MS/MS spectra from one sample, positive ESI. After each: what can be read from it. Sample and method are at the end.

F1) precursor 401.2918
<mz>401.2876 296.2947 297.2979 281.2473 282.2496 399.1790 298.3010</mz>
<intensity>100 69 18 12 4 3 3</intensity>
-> Candidate ion formulas, none certain: C23H37N4O2+ 0.10. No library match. Elutes at 7.5 min.

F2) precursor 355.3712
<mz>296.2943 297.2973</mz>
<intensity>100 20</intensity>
<ann>"C19H38NO+" ""</ann>
-> Tentative composition C22H47N2O+. Elutes at 7.6 min.
Candidates, with the chance of each: 3-(hexadecanoylamino)propyl-trimethylazanium, CCCCCCCCCCCCCCCC(=O)NCCC[N+](C)(C)C as [M]+ (22%) | N-[3-(propylamino)propyl]hexadecanamide, CCCCCCCCCCCCCCCC(=O)NCCCNCCC as [M+H]+ (4%) | 2-[hexadecanoyl(methyl)amino]ethyl-trimethylazanium, CCCCCCCCCCCCCCCC(=O)N(C)CC[N+](C)(C)C as [M]+ (4%) | other (70%)

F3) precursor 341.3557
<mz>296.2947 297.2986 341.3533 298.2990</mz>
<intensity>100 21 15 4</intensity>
<ann>"C19H38NO+" "" "precursor" ""</ann>
-> Likely N-[3-(dimethylamino)propyl]hexadecanamide, CCCCCCCCCCCCCCCC(=O)NCCCN(C)C or a close isomer (C21H44N2O, [M+H]+). Elutes at 7.6 min.
Candidates for C21H44N2O [M+H]+, with the chance of each: N-[3-(dimethylamino)propyl]hexadecanamide, CCCCCCCCCCCCCCCC(=O)NCCCN(C)C (74%) | other (26%)

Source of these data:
Species named by the depositors: Homo sapiens
Acquired on: maXis
Preparation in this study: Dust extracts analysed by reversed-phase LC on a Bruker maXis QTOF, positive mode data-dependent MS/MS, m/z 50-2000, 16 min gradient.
Health: no asthma
Material: child mattress dust
Title: Mattress Dust
